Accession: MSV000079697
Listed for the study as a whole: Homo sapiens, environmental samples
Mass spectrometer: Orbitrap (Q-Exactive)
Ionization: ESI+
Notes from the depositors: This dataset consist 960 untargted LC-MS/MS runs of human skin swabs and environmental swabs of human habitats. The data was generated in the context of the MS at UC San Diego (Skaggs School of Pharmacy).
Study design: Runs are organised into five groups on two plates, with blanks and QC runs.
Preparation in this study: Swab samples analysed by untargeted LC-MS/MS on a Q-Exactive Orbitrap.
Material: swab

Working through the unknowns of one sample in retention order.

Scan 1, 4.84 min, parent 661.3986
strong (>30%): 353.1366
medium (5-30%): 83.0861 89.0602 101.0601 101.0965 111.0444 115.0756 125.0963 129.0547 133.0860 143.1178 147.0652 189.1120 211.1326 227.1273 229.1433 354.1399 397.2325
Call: Fragments with one fitting formula: 129.0547 C6H9O3+, 125.0963 C8H13O+, 115.0756 C6H11O2+, 111.0444 C6H7O2+, 101.0965 C6H13O+, 101.0601 C5H9O2+, 89.0602 C4H9O2+, 83.0861 C6H11+.

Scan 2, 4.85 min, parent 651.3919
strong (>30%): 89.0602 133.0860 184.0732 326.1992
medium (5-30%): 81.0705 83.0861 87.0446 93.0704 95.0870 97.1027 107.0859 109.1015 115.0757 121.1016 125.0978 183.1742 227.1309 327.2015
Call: The ion at 326.1992 would be the monomer if this is a proton-bound dimer. Fragments with one fitting formula: 121.1016 C9H13+, 115.0757 C6H11O2+, 109.1015 C8H13+, 107.0859 C8H11+, 93.0704 C7H9+, 89.0602 C4H9O2+, 87.0446 C4H7O2+, 83.0861 C6H11+, 81.0705 C6H9+. Possible markers: 89.0602 (polyethylene glycol unit).

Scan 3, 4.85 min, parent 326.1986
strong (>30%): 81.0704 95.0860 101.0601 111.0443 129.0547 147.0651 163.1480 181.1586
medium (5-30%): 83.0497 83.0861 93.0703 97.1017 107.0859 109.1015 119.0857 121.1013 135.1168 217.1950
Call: Candidate ion formulas, none certain: C14H32NO5S+, score 0.44. Fragments with one fitting formula: 163.1480 C12H19+, 135.1168 C10H15+, 121.1013 C9H13+, 119.0857 C9H11+, 111.0443 C6H7O2+, 109.1015 C8H13+, 107.0859 C8H11+, 101.0601 C5H9O2+, 97.1017 C7H13+, 95.0860 C7H11+, 93.0703 C7H9+, 83.0861 C6H11+, 83.0497 C5H7O+, 81.0704 C6H9+.

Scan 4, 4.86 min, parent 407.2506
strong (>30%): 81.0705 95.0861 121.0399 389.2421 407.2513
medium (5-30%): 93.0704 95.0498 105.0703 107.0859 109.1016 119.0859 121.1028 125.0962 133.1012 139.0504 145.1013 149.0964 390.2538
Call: Losses from the precursor: H2O to 389.2421. Fragments with one fitting formula: 149.0964 C10H13O+, 145.1013 C11H13+, 139.0504 C6H7N2O2+, 125.0962 C8H13O+, 119.0859 C9H11+, 109.1016 C8H13+, 107.0859 C8H11+, 105.0703 C8H9+, 95.0861 C7H11+, 95.0498 C6H7O+, 93.0704 C7H9+, 81.0705 C6H9+.

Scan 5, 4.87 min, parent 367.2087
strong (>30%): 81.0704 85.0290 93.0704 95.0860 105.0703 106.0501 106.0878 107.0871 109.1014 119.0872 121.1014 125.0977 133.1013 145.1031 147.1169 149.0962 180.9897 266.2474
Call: Fragments with one fitting formula: 149.0962 C10H13O+, 147.1169 C11H15+, 121.1014 C9H13+, 109.1014 C8H13+, 106.0501 C3H8NO3+, 105.0703 C8H9+, 95.0860 C7H11+, 93.0704 C7H9+, 85.0290 C4H5O2+, 81.0704 C6H9+.

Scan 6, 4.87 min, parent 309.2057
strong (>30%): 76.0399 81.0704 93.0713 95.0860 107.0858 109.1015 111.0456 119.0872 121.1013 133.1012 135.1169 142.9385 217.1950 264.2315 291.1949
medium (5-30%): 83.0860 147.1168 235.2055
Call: Composition C18H29O4+; not identified further.
Peak formulas, by exact mass: 81.0704 C6H9+ | 83.0860 C6H11+ | 95.0860 C7H11+ | 107.0858 C8H11+ | 109.1015 C8H13+ | 121.1013 C9H13+ | 135.1169 C10H15+ | 147.1168 C11H15+ | 217.1950 C16H25+ | 235.2055 C16H27O+ | 291.1949 C18H27O3+

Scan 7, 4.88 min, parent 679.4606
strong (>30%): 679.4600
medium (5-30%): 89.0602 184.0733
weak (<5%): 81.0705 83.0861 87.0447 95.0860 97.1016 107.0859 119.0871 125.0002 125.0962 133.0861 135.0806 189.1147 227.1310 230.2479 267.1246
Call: Fragments with one fitting formula: 135.0806 C9H11O+, 125.0962 C8H13O+, 107.0859 C8H11+, 97.1016 C7H13+, 95.0860 C7H11+, 89.0602 C4H9O2+, 87.0447 C4H7O2+, 83.0861 C6H11+, 81.0705 C6H9+. Possible markers: 89.0602 (polyethylene glycol unit).

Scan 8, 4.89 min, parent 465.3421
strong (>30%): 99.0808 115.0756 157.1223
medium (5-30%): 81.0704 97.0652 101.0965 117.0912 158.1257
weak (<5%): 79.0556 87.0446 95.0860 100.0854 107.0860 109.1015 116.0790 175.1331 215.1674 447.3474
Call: Likely formula C24H48O8 ([M+H]+, ion C24H49O8+).
Peak formulas, by exact mass: 81.0704 C6H9+ | 87.0446 C4H7O2+ | 97.0652 C6H9O+ | 99.0808 C6H11O+ | 101.0965 C6H13O+ | 115.0756 C6H11O2+ | 117.0912 C6H13O2+ | 157.1223 C9H17O2+ | 175.1331 C9H19O3+
Possible structures for C24H48O8 [M+H]+ (probability): C=CCOCC(C)OCC(C)OCC(C)OCC(C)OCC(C)OCC(C)OCC(C)O (in silico), p=0.16 | CCC(C)(C)C(=O)OCC(C)OCC(C)OCC(C)OCC(C)OCC(C)OCC(C)O, p=0.03 | other, p=0.81

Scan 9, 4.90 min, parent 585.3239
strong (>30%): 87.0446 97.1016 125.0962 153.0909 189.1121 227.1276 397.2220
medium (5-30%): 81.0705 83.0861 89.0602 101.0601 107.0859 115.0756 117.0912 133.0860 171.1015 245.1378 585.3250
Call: Best ion formula, uncertain: C30H49O11+.
Peak formulas, by exact mass: 81.0705 C6H9+ | 83.0861 C6H11+ | 87.0446 C4H7O2+ | 89.0602 C4H9O2+ | 97.1016 C7H13+ | 101.0601 C5H9O2+ | 107.0859 C8H11+ | 115.0756 C6H11O2+ | 117.0912 C6H13O2+ | 125.0962 C8H13O+ | 153.0909 C9H13O2+ | 171.1015 C9H15O3+ | 189.1121 C9H17O4+ | 227.1276 C12H19O4+ | 397.2220 C21H33O7+ | 585.3250 C30H49O11+ (precursor)

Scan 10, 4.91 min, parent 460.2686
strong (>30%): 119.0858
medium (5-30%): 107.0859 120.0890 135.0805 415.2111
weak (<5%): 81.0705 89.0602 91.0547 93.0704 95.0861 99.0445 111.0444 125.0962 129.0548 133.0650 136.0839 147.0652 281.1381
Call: Best ion formula, uncertain: C25H35N5NaO2+. A better scan would help confirm this.
Peak formulas, by exact mass: 107.0859 C8H11+ | 119.0858 C9H11+ | 135.0805 C9H11O+ | 415.2111 C23H28N4NaO2+

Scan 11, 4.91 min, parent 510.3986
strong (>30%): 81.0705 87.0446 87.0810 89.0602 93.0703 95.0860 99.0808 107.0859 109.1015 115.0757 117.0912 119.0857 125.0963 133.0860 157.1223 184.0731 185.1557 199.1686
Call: Fragments with one fitting formula: 125.0963 C8H13O+, 119.0857 C9H11+, 117.0912 C6H13O2+, 115.0757 C6H11O2+, 109.1015 C8H13+, 107.0859 C8H11+, 99.0808 C6H11O+, 95.0860 C7H11+, 93.0703 C7H9+, 89.0602 C4H9O2+, 87.0810 C5H11O+, 87.0446 C4H7O2+, 81.0705 C6H9+. Possible markers: 89.0602 (polyethylene glycol unit).

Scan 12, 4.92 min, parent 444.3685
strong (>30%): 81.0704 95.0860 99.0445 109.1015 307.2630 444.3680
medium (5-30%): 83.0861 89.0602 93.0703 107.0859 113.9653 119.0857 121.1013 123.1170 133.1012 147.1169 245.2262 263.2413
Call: Candidate ion formulas, none certain: C25H50NO5+, score 0.47. Fragments with one fitting formula: 147.1169 C11H15+, 123.1170 C9H15+, 121.1013 C9H13+, 119.0857 C9H11+, 109.1015 C8H13+, 107.0859 C8H11+, 99.0445 C5H7O2+, 95.0860 C7H11+, 93.0703 C7H9+, 89.0602 C4H9O2+, 83.0861 C6H11+, 81.0704 C6H9+. Possible markers: 89.0602 (polyethylene glycol unit).

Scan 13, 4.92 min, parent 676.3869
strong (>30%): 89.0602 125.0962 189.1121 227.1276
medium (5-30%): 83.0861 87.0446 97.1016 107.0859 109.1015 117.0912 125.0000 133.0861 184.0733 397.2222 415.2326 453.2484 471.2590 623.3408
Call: Fragments with one fitting formula: 125.0962 C8H13O+, 117.0912 C6H13O2+, 109.1015 C8H13+, 107.0859 C8H11+, 97.1016 C7H13+, 89.0602 C4H9O2+, 87.0446 C4H7O2+, 83.0861 C6H11+. Possible markers: 89.0602 (polyethylene glycol unit).

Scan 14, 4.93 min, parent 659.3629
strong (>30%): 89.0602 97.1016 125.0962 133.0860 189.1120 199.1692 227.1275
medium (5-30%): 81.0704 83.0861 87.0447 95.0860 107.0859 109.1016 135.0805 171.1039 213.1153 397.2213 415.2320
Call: Best ion formula, uncertain: C31H56NaO13+. The call may need more than this one scan.
Peak formulas, by exact mass: 81.0704 C6H9+ | 83.0861 C6H11+ | 87.0447 C4H7O2+ | 89.0602 C4H9O2+ | 95.0860 C7H11+ | 97.1016 C7H13+ | 107.0859 C8H11+ | 109.1016 C8H13+ | 125.0962 C8H13O+ | 135.0805 C9H11O+ | 189.1120 C9H17O4+ | 199.1692 C12H23O2+ | 227.1275 C12H19O4+

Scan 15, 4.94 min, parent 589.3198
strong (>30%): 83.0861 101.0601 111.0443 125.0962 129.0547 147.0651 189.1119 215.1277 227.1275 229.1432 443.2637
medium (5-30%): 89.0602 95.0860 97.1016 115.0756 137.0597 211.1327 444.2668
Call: Candidate ion formulas, none certain: C33H49O7S+, score 0.53; C29H49O12+, score 0.40. Top candidate: [M+H]+ of C33H48O7S. If C33H49O7S+: fragments: 443.2637 C27H39O3S+, 229.1432 C12H21O4+, 227.1275 C12H19O4+, 215.1277 C11H19O4+, 211.1327 C12H19O3+, 189.1119 C9H17O4+, 147.0651 C6H11O4+, 137.0597 C8H9O2+, 129.0547 C6H9O3+, 125.0962 C8H13O+, 115.0756 C6H11O2+, 111.0443 C6H7O2+, 101.0601 C5H9O2+, 97.1016 C7H13+, 95.0860 C7H11+, 83.0861 C6H11+. Losses from the precursor: C6H10O4 to 443.2637.

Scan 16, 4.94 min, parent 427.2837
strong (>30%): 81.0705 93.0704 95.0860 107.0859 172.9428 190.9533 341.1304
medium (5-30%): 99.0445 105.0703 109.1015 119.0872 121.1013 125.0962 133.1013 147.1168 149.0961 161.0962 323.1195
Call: Likely formula C27H38O4 ([M+H]+, ion C27H39O4+).
Peak formulas, by exact mass: 81.0705 C6H9+ | 93.0704 C7H9+ | 95.0860 C7H11+ | 99.0445 C5H7O2+ | 105.0703 C8H9+ | 107.0859 C8H11+ | 109.1015 C8H13+ | 121.1013 C9H13+ | 125.0962 C8H13O+ | 147.1168 C11H15+ | 149.0961 C10H13O+ | 161.0962 C11H13O+

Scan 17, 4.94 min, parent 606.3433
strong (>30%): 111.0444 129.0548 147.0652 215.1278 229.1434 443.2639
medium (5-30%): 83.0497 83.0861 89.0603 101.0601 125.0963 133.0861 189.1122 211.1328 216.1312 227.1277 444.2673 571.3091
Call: Losses from the precursor: H2O + NH3 to 571.3091. Fragments with one fitting formula: 129.0548 C6H9O3+, 125.0963 C8H13O+, 111.0444 C6H7O2+, 101.0601 C5H9O2+, 89.0603 C4H9O2+, 83.0861 C6H11+, 83.0497 C5H7O+. Possible markers: 89.0603 (polyethylene glycol unit).

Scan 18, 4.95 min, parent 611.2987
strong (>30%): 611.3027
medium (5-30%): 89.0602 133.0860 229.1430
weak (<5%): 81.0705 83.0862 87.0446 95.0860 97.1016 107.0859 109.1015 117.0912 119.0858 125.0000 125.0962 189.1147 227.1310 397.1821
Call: Fragments with one fitting formula: 125.0962 C8H13O+, 119.0858 C9H11+, 117.0912 C6H13O2+, 109.1015 C8H13+, 107.0859 C8H11+, 97.1016 C7H13+, 95.0860 C7H11+, 89.0602 C4H9O2+, 87.0446 C4H7O2+, 83.0862 C6H11+, 81.0705 C6H9+. Possible markers: 89.0602 (polyethylene glycol unit).

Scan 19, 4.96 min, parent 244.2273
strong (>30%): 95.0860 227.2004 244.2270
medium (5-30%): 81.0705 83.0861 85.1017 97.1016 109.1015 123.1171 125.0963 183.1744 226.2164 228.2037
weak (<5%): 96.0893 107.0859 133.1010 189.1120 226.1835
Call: Tentatively N-lauroylethanolamine, CCCCCCCCCCCC(=O)NCCO or a related isomer (C14H29NO2, [M+H]+). Class: Organonitrogen compounds.
Peak formulas, by exact mass: 81.0705 C6H9+ | 83.0861 C6H11+ | 85.1017 C6H13+ | 95.0860 C7H11+ | 97.1016 C7H13+ | 109.1015 C8H13+ | 123.1171 C9H15+ | 125.0963 C8H13O+ | 183.1744 C12H23O+ | 226.2164 C14H28NO+ | 227.2004 C14H27O2+ | 244.2270 C14H30NO2+ (precursor)
Possible structures for C14H29NO2 [M+H]+ (probability): N-lauroylethanolamine, CCCCCCCCCCCC(=O)NCCO, p=0.52 | N-(3-hydroxypropyl)undecanamide, CCCCCCCCCCC(=O)NCCCO, p=0.11 | 2-aminoethyl dodecanoate, CCCCCCCCCCCC(=O)OCCN, p=0.05 | other, p=0.32

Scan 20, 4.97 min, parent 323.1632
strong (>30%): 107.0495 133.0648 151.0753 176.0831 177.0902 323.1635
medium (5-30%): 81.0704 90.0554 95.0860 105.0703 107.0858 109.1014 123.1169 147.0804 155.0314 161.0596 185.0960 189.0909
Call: Fragments with one fitting formula: 123.1169 C9H15+, 109.1014 C8H13+, 107.0858 C8H11+, 107.0495 C7H7O+, 105.0703 C8H9+, 95.0860 C7H11+, 90.0554 C3H8NO2+, 81.0704 C6H9+.

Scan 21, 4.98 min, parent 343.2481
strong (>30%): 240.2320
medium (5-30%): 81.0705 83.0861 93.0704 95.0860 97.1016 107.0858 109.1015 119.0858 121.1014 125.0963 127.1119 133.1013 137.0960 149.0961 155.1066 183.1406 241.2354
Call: Composition C19H35O5+; not identified further. A better scan would help confirm this.
Peak formulas, by exact mass: 81.0705 C6H9+ | 83.0861 C6H11+ | 93.0704 C7H9+ | 95.0860 C7H11+ | 97.1016 C7H13+ | 107.0858 C8H11+ | 109.1015 C8H13+ | 119.0858 C9H11+ | 121.1014 C9H13+ | 125.0963 C8H13O+ | 127.1119 C8H15O+ | 137.0960 C9H13O+ | 149.0961 C10H13O+ | 155.1066 C9H15O2+

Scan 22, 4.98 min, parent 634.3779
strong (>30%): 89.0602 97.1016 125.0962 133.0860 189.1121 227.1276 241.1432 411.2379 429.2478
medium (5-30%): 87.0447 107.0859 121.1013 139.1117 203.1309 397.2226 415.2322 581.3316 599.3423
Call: Best ion formula, uncertain: C31H56NO12+.
Peak formulas, by exact mass: 87.0447 C4H7O2+ | 89.0602 C4H9O2+ | 97.1016 C7H13+ | 107.0859 C8H11+ | 121.1013 C9H13+ | 125.0962 C8H13O+ | 139.1117 C9H15O+ | 189.1121 C9H17O4+ | 203.1309 C13H17NO+• | 227.1276 C12H19O4+ | 241.1432 C13H21O4+ | 397.2226 C21H33O7+ | 411.2379 C22H35O7+ | 415.2322 C21H35O8+ | 429.2478 C22H37O8+ | 581.3316 C31H49O10+ | 599.3423 C31H51O11+

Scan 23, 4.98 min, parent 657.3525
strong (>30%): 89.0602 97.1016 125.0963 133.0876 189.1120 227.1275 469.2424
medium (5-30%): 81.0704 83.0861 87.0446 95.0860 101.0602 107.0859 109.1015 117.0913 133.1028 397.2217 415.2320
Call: Fragments with one fitting formula: 125.0963 C8H13O+, 117.0913 C6H13O2+, 109.1015 C8H13+, 107.0859 C8H11+, 101.0602 C5H9O2+, 97.1016 C7H13+, 95.0860 C7H11+, 89.0602 C4H9O2+, 87.0446 C4H7O2+, 83.0861 C6H11+, 81.0704 C6H9+. Possible markers: 89.0602 (polyethylene glycol unit).

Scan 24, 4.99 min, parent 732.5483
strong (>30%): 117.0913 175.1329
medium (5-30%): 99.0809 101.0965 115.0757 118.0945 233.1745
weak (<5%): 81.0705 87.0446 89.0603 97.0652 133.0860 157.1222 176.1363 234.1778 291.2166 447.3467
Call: [M+NH4]+ of C36H74O13; best candidate, uncertain: PPG (12), CC(O)COC(C)COC(C)COC(C)COC(C)COC(C)COC(C)COC(C)COC(C)COC(C)COC(C)COC(C)CO. Class: Organooxygen compounds.
Peak formulas, by exact mass: 87.0446 C4H7O2+ | 89.0603 C4H9O2+ | 99.0809 C6H11O+ | 101.0965 C6H13O+ | 115.0757 C6H11O2+ | 117.0913 C6H13O2+ | 175.1329 C9H19O3+ | 233.1745 C12H25O4+
Possible structures for C36H74O13 [M+NH4]+ (probability): PPG (12), CC(O)COC(C)COC(C)COC(C)COC(C)COC(C)COC(C)COC(C)COC(C)COC(C)COC(C)COC(C)CO, p=0.70 | OCCCOCCCOCCCOCCCOCCCOCCCOCCCOCCCOCCCOCCCOCCCOCCCO, p=0.05 | other, p=0.25

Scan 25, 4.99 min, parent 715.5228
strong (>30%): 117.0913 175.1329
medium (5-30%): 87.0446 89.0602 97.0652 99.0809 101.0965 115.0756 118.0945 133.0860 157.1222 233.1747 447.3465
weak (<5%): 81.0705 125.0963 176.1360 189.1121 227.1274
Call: [M+H]+ of C36H74O13; best candidate, uncertain: PPG (12), CC(O)COC(C)COC(C)COC(C)COC(C)COC(C)COC(C)COC(C)COC(C)COC(C)COC(C)COC(C)CO. A better scan would help confirm this.
Peak formulas, by exact mass: 81.0705 C6H9+ | 87.0446 C4H7O2+ | 89.0602 C4H9O2+ | 97.0652 C6H9O+ | 99.0809 C6H11O+ | 101.0965 C6H13O+ | 115.0756 C6H11O2+ | 117.0913 C6H13O2+ | 157.1222 C9H17O2+ | 175.1329 C9H19O3+ | 227.1274 C12H19O4+ | 233.1747 C12H25O4+
Possible structures for C36H74O13 [M+H]+ (probability): PPG (12), CC(O)COC(C)COC(C)COC(C)COC(C)COC(C)COC(C)COC(C)COC(C)COC(C)COC(C)COC(C)CO, p=0.51 | other, p=0.49
